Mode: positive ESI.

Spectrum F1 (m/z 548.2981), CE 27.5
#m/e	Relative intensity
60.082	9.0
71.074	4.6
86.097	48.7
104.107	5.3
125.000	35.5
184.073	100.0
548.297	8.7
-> Ranked ion formulas (unconfirmed): C26H47NO9P+ (score 0.80, explains 100%); C31H43NNaO6+ (score 0.10, explains 100%). The first would be C26H46NO9P as [M+H]+. Under C26H47NO9P+: main product ions: 184.073 C5H15NO4P+, 125.000 C2H6O4P+, 104.107 C5H14NO+, 86.097 C5H12N+, 60.082 C3H10N+. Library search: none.

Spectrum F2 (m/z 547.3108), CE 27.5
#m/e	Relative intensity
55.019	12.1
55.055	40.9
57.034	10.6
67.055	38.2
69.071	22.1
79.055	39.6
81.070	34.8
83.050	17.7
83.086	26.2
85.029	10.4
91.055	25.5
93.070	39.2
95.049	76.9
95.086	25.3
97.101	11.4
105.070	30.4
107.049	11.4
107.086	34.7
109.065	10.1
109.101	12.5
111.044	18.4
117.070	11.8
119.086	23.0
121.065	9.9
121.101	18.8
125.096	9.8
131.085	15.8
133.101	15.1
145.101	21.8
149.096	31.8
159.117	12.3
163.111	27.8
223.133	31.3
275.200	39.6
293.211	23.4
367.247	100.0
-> Ion C27H47O11+, likely [M+H]+ of C27H46O11; structure open. Estimated probability 0.86.
Fragment ions: m/z 55.019 C3H3O+ | m/z 55.055 C4H7+ | m/z 57.034 C3H5O+ | m/z 67.055 C5H7+ | m/z 69.071 C5H9+ | m/z 79.055 C6H7+ | m/z 81.070 C6H9+ | m/z 83.050 C5H7O+ | m/z 83.086 C6H11+ | m/z 85.029 C4H5O2+ | m/z 91.055 C7H7+ | m/z 93.070 C7H9+ | m/z 95.049 C6H7O+ | m/z 95.086 C7H11+ | m/z 97.101 C7H13+ | m/z 105.070 C8H9+ | m/z 107.049 C7H7O+ | m/z 107.086 C8H11+ | m/z 109.065 C7H9O+ | m/z 109.101 C8H13+ | m/z 111.044 C6H7O2+ | m/z 117.070 C9H9+ | m/z 119.086 C9H11+ | m/z 121.065 C8H9O+ | m/z 121.101 C9H13+ | m/z 125.096 C8H13O+ | m/z 131.085 C10H11+ | m/z 133.101 C10H13+ | m/z 145.101 C11H13+ | m/z 149.096 C10H13O+ | m/z 159.117 C12H15+ | m/z 163.111 C11H15O+ | m/z 223.133 C13H19O3+ | m/z 275.200 C18H27O2+ | m/z 293.211 C18H29O3+ | m/z 367.247 C21H35O5+ loss of C6H12O6

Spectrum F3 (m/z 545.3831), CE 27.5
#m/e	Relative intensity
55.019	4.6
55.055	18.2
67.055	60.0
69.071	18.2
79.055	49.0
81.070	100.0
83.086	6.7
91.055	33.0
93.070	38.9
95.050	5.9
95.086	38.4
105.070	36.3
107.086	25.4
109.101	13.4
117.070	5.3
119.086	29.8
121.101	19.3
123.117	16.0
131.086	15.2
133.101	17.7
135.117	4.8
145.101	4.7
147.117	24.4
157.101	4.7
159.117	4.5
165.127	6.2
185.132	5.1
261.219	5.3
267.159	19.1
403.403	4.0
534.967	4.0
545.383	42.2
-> Best ion formula, uncertain: C33H53O6+.
Fragment ions: m/z 55.019 C3H3O+ | m/z 55.055 C4H7+ | m/z 67.055 C5H7+ | m/z 69.071 C5H9+ | m/z 79.055 C6H7+ | m/z 81.070 C6H9+ | m/z 83.086 C6H11+ | m/z 91.055 C7H7+ | m/z 93.070 C7H9+ | m/z 95.050 C6H7O+ | m/z 95.086 C7H11+ | m/z 105.070 C8H9+ | m/z 107.086 C8H11+ | m/z 109.101 C8H13+ | m/z 117.070 C9H9+ | m/z 119.086 C9H11+ | m/z 121.101 C9H13+ | m/z 123.117 C9H15+ | m/z 131.086 C10H11+ | m/z 133.101 C10H13+ | m/z 135.117 C10H15+ | m/z 145.101 C11H13+ | m/z 147.117 C11H15+ | m/z 157.101 C12H13+ | m/z 159.117 C12H15+ | m/z 165.127 C11H17O+ | m/z 267.159 C15H23O4+ | m/z 545.383 C33H53O6+ precursor

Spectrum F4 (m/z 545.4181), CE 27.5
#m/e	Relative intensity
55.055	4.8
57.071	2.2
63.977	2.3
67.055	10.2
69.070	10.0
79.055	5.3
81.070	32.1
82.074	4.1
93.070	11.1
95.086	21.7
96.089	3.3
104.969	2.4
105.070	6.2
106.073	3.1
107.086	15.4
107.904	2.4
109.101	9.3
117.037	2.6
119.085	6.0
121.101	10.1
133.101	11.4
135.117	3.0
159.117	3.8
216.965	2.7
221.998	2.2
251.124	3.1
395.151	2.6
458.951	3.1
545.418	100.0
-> Best ion formula, uncertain: C34H57O5+. Estimated probability 0.76.
Fragment ions: m/z 55.055 C4H7+ | m/z 57.071 C4H9+ | m/z 67.055 C5H7+ | m/z 69.070 C5H9+ | m/z 79.055 C6H7+ | m/z 81.070 C6H9+ | m/z 93.070 C7H9+ | m/z 95.086 C7H11+ | m/z 105.070 C8H9+ | m/z 107.086 C8H11+ | m/z 109.101 C8H13+ | m/z 119.085 C9H11+ | m/z 121.101 C9H13+ | m/z 133.101 C10H13+ | m/z 135.117 C10H15+ | m/z 159.117 C12H15+ | m/z 545.418 C34H57O5+ precursor

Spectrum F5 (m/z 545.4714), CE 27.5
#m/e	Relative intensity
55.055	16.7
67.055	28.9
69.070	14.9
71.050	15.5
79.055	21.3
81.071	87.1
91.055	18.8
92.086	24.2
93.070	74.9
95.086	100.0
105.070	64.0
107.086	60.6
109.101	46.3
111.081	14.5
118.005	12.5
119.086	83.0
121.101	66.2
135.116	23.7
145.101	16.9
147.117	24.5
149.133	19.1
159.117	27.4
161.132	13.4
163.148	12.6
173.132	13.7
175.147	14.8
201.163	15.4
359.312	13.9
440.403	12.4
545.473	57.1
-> Ranked ion formulas (unconfirmed): C39H61O+ (score 0.73, explains 89%). Under C39H61O+: assigned ions: 173.132 C13H17+, 163.148 C12H19+, 161.132 C12H17+, 159.117 C12H15+, 149.133 C11H17+, 147.117 C11H15+, 145.101 C11H13+, 135.116 C10H15+, 121.101 C9H13+, 119.086 C9H11+, 111.081 C7H11O+, 109.101 C8H13+, 107.086 C8H11+, 105.070 C8H9+, 95.086 C7H11+, 93.070 C7H9+, 91.055 C7H7+, 81.071 C6H9+, 79.055 C6H7+, 71.050 C4H7O+, 69.070 C5H9+, 67.055 C5H7+, 55.055 C4H7+. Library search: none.

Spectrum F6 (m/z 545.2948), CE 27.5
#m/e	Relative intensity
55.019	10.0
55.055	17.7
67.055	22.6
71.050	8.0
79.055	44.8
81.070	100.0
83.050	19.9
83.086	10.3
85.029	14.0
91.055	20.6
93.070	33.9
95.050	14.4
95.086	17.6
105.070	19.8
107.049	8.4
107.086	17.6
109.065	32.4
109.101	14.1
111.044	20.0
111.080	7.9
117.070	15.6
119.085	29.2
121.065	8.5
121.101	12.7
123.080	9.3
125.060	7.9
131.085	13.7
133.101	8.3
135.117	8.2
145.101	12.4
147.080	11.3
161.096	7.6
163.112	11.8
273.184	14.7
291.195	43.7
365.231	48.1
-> Tentatively the lipid MGMG 18:4;O2 (C27H44O11, [M+H]+). Estimated probability 0.54.
Fragment ions: m/z 55.019 C3H3O+ | m/z 55.055 C4H7+ | m/z 67.055 C5H7+ | m/z 71.050 C4H7O+ | m/z 79.055 C6H7+ | m/z 81.070 C6H9+ | m/z 83.050 C5H7O+ | m/z 83.086 C6H11+ | m/z 85.029 C4H5O2+ | m/z 91.055 C7H7+ | m/z 93.070 C7H9+ | m/z 95.050 C6H7O+ | m/z 95.086 C7H11+ | m/z 105.070 C8H9+ | m/z 107.049 C7H7O+ | m/z 107.086 C8H11+ | m/z 109.065 C7H9O+ | m/z 109.101 C8H13+ | m/z 111.044 C6H7O2+ | m/z 111.080 C7H11O+ | m/z 117.070 C9H9+ | m/z 119.085 C9H11+ | m/z 121.065 C8H9O+ | m/z 121.101 C9H13+ | m/z 123.080 C8H11O+ | m/z 125.060 C7H9O2+ | m/z 131.085 C10H11+ | m/z 133.101 C10H13+ | m/z 135.117 C10H15+ | m/z 145.101 C11H13+ | m/z 147.080 C10H11O+ | m/z 161.096 C11H13O+ | m/z 163.112 C11H15O+ | m/z 273.184 C18H25O2+ | m/z 291.195 C18H27O3+ | m/z 365.231 C21H33O5+ loss of C6H12O6

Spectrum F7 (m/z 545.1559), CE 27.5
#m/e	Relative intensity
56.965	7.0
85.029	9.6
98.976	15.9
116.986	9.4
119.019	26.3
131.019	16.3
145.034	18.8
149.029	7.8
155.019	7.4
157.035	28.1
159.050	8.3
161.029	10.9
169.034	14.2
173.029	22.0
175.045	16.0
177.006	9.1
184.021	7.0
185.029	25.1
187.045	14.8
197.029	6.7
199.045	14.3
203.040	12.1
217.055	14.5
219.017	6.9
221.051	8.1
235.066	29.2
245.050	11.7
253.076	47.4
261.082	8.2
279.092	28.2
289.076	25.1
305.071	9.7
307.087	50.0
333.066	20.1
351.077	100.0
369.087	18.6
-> Low-mass fragments fit 85.029 C4H5O2+. No confident formula. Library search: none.

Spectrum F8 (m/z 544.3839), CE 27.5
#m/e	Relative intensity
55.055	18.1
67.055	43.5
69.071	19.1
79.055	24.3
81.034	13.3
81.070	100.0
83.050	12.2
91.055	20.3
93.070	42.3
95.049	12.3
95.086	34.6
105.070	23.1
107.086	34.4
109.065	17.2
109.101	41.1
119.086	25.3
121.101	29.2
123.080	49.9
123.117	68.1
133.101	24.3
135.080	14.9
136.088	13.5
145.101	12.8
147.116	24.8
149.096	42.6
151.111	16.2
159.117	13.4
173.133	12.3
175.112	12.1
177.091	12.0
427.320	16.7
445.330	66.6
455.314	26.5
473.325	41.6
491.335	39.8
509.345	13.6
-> Best ion formula, uncertain: C29H54NO8+. Estimated probability 0.79.
Fragment ions: m/z 55.055 C4H7+ | m/z 67.055 C5H7+ | m/z 69.071 C5H9+ | m/z 79.055 C6H7+ | m/z 81.034 C5H5O+ | m/z 81.070 C6H9+ | m/z 83.050 C5H7O+ | m/z 91.055 C7H7+ | m/z 93.070 C7H9+ | m/z 95.049 C6H7O+ | m/z 95.086 C7H11+ | m/z 105.070 C8H9+ | m/z 107.086 C8H11+ | m/z 109.065 C7H9O+ | m/z 109.101 C8H13+ | m/z 119.086 C9H11+ | m/z 121.101 C9H13+ | m/z 123.080 C8H11O+ | m/z 123.117 C9H15+ | m/z 133.101 C10H13+ | m/z 135.080 C9H11O+ | m/z 136.088 C9H12O+• | m/z 145.101 C11H13+ | m/z 147.116 C11H15+ | m/z 149.096 C10H13O+ | m/z 151.111 C10H15O+ | m/z 159.117 C12H15+ | m/z 173.133 C13H17+ | m/z 175.112 C12H15O+ | m/z 177.091 C11H13O2+ | m/z 427.320 C28H43O3+ loss of CH11NO5 | m/z 445.330 C28H45O4+ loss of CH9NO4 | m/z 455.314 C29H43O4+ loss of H11NO4 | m/z 473.325 C29H45O5+ loss of H9NO3 | m/z 491.335 C29H47O6+ loss of 2 H2O + NH3 | m/z 509.345 C29H49O7+ loss of H2O + NH3

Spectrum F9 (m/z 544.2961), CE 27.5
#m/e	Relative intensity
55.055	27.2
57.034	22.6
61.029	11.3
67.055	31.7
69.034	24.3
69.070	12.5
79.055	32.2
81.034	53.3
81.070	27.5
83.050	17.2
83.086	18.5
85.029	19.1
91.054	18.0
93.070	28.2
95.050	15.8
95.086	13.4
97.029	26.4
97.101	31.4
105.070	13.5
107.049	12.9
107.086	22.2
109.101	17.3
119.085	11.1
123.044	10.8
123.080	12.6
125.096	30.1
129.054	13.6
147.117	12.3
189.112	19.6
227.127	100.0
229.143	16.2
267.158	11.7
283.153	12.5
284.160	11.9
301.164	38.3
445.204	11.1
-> Ranked ion formulas (unconfirmed): C23H46NO13+ (score 0.88, explains 94%). The first would be C23H42O13 as [M+NH4]+. Under C23H46NO13+: fragments: 283.153 C15H23O5+, 229.143 C12H21O4+, 227.127 C12H19O4+, 189.112 C9H17O4+, 147.117 C11H15+, 129.054 C6H9O3+, 125.096 C8H13O+, 123.080 C8H11O+, 123.044 C7H7O2+, 119.085 C9H11+, 109.101 C8H13+, 107.086 C8H11+, 107.049 C7H7O+, 105.070 C8H9+, 97.101 C7H13+, 97.029 C5H5O2+, 95.086 C7H11+, 95.050 C6H7O+, 93.070 C7H9+, 91.054 C7H7+, 85.029 C4H5O2+, 83.086 C6H11+, 83.050 C5H7O+, 81.070 C6H9+, 81.034 C5H5O+, 79.055 C6H7+, 69.070 C5H9+, 69.034 C4H5O+, 67.055 C5H7+, 61.029 C2H5O2+, 57.034 C3H5O+, 55.055 C4H7+. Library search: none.

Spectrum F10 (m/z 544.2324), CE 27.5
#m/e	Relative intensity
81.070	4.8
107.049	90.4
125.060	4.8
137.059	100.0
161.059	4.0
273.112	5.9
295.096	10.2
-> Best ion formula, uncertain: C32H34NO7+. Estimated probability 0.52.
Fragment ions: m/z 81.070 C6H9+ | m/z 107.049 C7H7O+ | m/z 125.060 C7H9O2+ | m/z 137.059 C8H9O2+ | m/z 161.059 C10H9O2+ | m/z 273.112 C16H17O4+ | m/z 295.096 C18H15O4+

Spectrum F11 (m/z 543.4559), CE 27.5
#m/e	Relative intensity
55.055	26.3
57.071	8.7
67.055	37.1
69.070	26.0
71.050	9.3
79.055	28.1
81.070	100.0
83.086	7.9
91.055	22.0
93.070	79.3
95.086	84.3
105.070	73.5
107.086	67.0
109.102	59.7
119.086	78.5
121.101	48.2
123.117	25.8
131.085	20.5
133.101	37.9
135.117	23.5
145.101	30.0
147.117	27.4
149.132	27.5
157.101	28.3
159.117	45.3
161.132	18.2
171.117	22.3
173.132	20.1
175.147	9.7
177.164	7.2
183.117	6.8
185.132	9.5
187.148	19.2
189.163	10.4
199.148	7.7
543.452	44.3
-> Ranked ion formulas (unconfirmed): C39H59O+ (score 0.76, explains 100%); C31H63N2O3S+ (score 0.15, explains 100%). Under C39H59O+: assigned ions: 199.148 C15H19+, 189.163 C14H21+, 187.148 C14H19+, 183.117 C14H15+, 177.164 C13H21+, 175.147 C13H19+, 173.132 C13H17+, 171.117 C13H15+, 161.132 C12H17+, 159.117 C12H15+, 157.101 C12H13+, 149.132 C11H17+, 147.117 C11H15+, 145.101 C11H13+, 135.117 C10H15+, 133.101 C10H13+, 131.085 C10H11+, 123.117 C9H15+, 121.101 C9H13+, 119.086 C9H11+, 109.102 C8H13+, 107.086 C8H11+, 105.070 C8H9+, 95.086 C7H11+, 93.070 C7H9+, 91.055 C7H7+, 83.086 C6H11+, 81.070 C6H9+, 79.055 C6H7+, 71.050 C4H7O+, 69.070 C5H9+, 67.055 C5H7+, 57.071 C4H9+, 55.055 C4H7+. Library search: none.

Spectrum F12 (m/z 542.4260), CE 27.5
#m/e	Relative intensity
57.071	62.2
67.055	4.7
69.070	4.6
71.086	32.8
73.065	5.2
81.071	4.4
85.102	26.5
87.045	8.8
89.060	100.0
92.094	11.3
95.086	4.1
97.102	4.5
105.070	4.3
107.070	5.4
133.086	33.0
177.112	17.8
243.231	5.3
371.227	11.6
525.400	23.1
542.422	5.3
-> [M+NH4]+ of C27H56O9; a weak lead is CCCCCCCCCCCOCCOCCOCCOCCOCCOCCOCCOCCO or something close to it. Likely class: Organooxygen compounds. Estimated probability 0.59.
Candidates for C27H56O9 [M+NH4]+, with the chance of each: CCCCCCCCCCCOCCOCCOCCOCCOCCOCCOCCOCCO 0.59 | something else 0.41
Fragment ions: m/z 57.071 C4H9+ | m/z 67.055 C5H7+ | m/z 69.070 C5H9+ | m/z 71.086 C5H11+ | m/z 73.065 C4H9O+ | m/z 81.071 C6H9+ | m/z 85.102 C6H13+ | m/z 87.045 C4H7O2+ | m/z 89.060 C4H9O2+ | m/z 95.086 C7H11+ | m/z 97.102 C7H13+ | m/z 105.070 C8H9+ | m/z 107.070 C4H11O3+ | m/z 133.086 C6H13O3+ | m/z 177.112 C8H17O4+ | m/z 371.227 C16H35O9+ loss of C11H25N | m/z 525.400 C27H57O9+ loss of NH3 | m/z 542.422 C27H60NO9+ precursor

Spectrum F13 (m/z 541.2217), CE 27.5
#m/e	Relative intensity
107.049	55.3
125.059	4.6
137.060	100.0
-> Best ion formula, uncertain: C33H33O7+. Estimated probability 0.79.
Fragment ions: m/z 107.049 C7H7O+ | m/z 125.059 C7H9O2+ | m/z 137.060 C8H9O2+

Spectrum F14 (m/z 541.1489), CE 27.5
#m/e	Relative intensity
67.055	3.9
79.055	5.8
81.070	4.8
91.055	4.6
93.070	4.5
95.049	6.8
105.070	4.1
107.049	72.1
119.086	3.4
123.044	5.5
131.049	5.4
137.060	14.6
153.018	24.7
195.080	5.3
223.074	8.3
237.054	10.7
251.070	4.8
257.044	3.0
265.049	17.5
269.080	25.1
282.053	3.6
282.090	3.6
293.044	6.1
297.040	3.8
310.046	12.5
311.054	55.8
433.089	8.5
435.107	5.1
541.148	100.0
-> Low-mass fragments fit 123.044 C7H7O2+, 107.049 C7H7O+, 105.070 C8H9+, 95.049 C6H7O+, 93.070 C7H9+, 91.055 C7H7+, 81.070 C6H9+, 79.055 C6H7+, 67.055 C5H7+. No confident formula. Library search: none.

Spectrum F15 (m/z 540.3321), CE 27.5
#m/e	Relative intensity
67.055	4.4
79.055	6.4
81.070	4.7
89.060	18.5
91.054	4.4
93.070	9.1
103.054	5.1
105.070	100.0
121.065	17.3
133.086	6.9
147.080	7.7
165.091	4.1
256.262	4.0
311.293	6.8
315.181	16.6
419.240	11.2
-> Ranked ion formulas (unconfirmed): C32H46NO6+ (score 0.84, explains 91%). Under C32H46NO6+: assigned ions: 315.181 C16H27O6+, 311.293 C20H39O2+, 165.091 C10H13O2+, 147.080 C10H11O+, 121.065 C8H9O+, 105.070 C8H9+, 103.054 C8H7+, 93.070 C7H9+, 91.054 C7H7+, 81.070 C6H9+, 79.055 C6H7+, 67.055 C5H7+. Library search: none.

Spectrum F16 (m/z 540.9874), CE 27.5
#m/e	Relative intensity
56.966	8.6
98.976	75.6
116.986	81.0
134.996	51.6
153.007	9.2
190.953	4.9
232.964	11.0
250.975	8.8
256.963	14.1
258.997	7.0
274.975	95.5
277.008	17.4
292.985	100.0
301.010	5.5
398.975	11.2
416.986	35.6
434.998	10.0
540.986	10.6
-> Reads as inorganic or metal-containing ion. Estimated probability 0.80.

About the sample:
Study organism: Cercis glabra
Acquired on: Q Exactive
Study: Reference metabolome of Cercis glabra, several tissues, redundant spectra removed
